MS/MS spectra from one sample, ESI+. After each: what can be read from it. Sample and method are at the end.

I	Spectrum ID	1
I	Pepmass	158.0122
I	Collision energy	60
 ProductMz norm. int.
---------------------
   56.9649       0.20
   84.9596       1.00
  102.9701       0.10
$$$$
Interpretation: Reads as inorganic or metal-containing ion. Elutes at 9.6 min.

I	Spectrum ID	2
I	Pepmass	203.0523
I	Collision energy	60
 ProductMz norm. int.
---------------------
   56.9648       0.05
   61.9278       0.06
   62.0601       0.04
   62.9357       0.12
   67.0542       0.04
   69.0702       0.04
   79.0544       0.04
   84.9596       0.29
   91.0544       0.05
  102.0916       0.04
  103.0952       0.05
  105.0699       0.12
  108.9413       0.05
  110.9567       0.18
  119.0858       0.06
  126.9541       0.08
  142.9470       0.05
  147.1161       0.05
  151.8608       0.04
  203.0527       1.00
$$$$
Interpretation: Reads as inorganic or metal-containing ion. This scan alone may not settle the call. Elutes at 9.6 min.

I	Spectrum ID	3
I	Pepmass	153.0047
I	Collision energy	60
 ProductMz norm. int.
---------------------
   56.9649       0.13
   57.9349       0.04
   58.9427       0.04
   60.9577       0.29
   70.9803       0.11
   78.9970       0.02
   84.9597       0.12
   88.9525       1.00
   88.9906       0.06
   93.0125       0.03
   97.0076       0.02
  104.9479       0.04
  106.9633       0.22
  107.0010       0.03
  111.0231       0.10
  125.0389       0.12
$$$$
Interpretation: Reads as inorganic or metal-containing ion. Elutes at 9.6 min.

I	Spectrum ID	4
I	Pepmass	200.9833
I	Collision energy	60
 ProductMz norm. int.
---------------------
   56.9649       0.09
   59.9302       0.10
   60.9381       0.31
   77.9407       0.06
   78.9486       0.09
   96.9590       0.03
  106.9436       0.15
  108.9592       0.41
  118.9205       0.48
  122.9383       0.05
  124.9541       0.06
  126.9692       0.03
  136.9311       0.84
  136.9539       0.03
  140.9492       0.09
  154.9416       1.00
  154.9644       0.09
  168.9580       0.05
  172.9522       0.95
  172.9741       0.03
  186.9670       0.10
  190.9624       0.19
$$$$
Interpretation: Reads as inorganic or metal-containing ion. The spectrum may be mixed. Elutes at 9.6 min.

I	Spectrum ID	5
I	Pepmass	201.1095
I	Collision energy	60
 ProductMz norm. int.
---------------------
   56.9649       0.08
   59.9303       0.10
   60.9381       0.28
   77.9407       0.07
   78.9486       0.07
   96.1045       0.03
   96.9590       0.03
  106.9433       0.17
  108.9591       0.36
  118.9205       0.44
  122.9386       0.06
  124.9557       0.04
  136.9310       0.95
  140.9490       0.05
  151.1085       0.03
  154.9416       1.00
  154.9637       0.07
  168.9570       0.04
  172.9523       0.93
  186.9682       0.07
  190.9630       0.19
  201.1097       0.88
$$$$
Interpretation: Reads as inorganic or metal-containing ion. Elutes at 9.6 min.

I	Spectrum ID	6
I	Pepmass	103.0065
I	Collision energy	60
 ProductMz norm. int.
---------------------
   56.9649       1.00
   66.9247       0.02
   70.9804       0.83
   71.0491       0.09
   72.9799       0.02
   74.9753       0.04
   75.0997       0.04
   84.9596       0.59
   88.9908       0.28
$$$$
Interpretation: Reads as inorganic or metal-containing ion. Elutes at 9.6 min.

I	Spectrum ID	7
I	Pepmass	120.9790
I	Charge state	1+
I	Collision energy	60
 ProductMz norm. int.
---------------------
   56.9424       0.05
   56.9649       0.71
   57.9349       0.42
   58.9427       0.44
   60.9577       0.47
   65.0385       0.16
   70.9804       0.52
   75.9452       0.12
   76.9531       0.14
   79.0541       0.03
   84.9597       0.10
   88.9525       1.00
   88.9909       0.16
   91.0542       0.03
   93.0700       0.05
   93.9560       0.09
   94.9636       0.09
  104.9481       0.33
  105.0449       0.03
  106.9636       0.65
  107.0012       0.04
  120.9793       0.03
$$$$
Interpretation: Reads as inorganic or metal-containing ion. The spectrum may be mixed. Elutes at 9.6 min.

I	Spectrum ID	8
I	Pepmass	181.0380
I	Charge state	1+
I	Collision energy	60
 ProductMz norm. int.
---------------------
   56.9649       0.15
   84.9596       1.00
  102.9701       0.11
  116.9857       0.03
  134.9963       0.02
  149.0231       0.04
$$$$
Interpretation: Reads as inorganic or metal-containing ion. Elutes at 9.6 min.

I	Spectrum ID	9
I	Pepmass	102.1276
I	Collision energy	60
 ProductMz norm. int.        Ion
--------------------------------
   56.9649       0.02
   57.0700       0.06 C4H9+ (loss of C2H7N)
   58.0652       0.12 C3H8N+ (loss of C3H8)
   59.0493       0.01
   61.0284       0.02
   70.9804       0.01
   72.0808       0.04 C4H10N+ (loss of C2H6)
   74.0600       0.02
   74.0963       0.18 C4H12N+ (loss of C2H4)
   84.9598       0.02
  102.1277       1.00 precursor
$$$$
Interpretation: Likely Triethylamine, CCN(CC)CC (C6H15N, [M+H]+). Class: Organonitrogen compounds. Elutes at 9.6 min.
Possible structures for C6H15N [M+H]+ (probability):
  Triethylamine, CCN(CC)CC: 0.74
  not listed: 0.26

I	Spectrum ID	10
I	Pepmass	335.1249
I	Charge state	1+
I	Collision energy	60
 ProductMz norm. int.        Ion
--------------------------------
   57.9950       0.05
   62.9282       0.05
   65.0388       0.10    C5H5+
   84.9599       0.12
   90.9474       0.05
   91.0542       0.76    C7H7+
  102.0728       0.05
  126.0674       0.06
  131.9915       0.06
  268.1201       0.08
  335.1250       1.00 precursor
$$$$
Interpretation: [M+Na]+ of C19H20O4; probably Benzyl butyl phthalate, CCCCOC(=O)c1ccccc1C(=O)OCc1ccccc1 or a near isomer. Elutes at 9.6 min.
Possible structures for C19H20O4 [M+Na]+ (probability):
  Benzyl butyl phthalate, CCCCOC(=O)c1ccccc1C(=O)OCc1ccccc1: 0.82
  not listed: 0.18

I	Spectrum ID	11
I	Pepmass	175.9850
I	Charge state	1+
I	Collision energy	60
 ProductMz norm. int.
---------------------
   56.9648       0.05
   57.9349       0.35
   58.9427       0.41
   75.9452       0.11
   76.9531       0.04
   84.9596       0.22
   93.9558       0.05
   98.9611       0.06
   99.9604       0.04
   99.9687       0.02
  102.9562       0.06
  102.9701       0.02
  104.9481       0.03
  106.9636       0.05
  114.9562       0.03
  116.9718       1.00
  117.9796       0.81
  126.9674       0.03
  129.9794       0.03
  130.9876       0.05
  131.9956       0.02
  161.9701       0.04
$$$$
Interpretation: Reads as inorganic or metal-containing ion. Elutes at 9.6 min.

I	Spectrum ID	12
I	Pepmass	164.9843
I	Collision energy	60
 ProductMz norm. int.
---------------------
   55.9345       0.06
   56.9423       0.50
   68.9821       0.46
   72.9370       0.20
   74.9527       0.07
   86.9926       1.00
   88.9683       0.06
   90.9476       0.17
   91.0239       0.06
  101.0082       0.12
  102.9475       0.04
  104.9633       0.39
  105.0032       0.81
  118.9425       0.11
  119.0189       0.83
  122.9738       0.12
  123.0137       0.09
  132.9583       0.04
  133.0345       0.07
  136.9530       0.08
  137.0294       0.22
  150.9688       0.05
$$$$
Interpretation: Reads as inorganic or metal-containing ion. The spectrum may be mixed. Elutes at 9.6 min.

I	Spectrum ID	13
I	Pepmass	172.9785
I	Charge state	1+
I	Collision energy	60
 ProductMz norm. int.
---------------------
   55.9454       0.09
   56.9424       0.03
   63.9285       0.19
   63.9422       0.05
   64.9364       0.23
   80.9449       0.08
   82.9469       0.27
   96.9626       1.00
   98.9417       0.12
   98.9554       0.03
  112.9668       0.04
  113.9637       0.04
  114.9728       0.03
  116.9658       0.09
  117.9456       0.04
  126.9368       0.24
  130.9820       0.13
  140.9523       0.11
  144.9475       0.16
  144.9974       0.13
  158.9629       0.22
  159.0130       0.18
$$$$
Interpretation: Reads as inorganic or metal-containing ion. Elutes at 9.6 min.

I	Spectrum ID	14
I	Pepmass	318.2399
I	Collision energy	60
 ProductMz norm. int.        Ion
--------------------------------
   84.9601       0.03
   91.0541       0.22    C7H7+
  258.1469       0.04
  264.2673       0.03
  318.2409       1.00 precursor
$$$$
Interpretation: Tentatively the lipid FA 18:2;O amide (C18H33NO2, [M+Na]+). Another ion of the same compound would help confirm this. The spectrum may be mixed. Elutes at 9.6 min.

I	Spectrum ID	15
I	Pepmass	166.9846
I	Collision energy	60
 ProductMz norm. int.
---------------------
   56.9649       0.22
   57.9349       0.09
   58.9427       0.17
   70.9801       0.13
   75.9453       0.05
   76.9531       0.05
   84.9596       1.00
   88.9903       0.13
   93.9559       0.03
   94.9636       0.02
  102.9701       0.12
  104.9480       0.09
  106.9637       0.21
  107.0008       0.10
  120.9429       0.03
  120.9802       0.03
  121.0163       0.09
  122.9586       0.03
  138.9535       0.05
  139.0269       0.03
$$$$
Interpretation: Reads as inorganic or metal-containing ion. Elutes at 9.6 min.

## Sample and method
Source: Quercus ilex
Mass spectrometer: Thermo Q Exactive Orbitrap
Study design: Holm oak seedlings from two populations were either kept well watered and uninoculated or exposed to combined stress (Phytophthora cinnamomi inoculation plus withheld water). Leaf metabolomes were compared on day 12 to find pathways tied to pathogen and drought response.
Treatment: control (watered, not inoculated)
Material: leaf
Method: positive mode
Time: day 12
Sample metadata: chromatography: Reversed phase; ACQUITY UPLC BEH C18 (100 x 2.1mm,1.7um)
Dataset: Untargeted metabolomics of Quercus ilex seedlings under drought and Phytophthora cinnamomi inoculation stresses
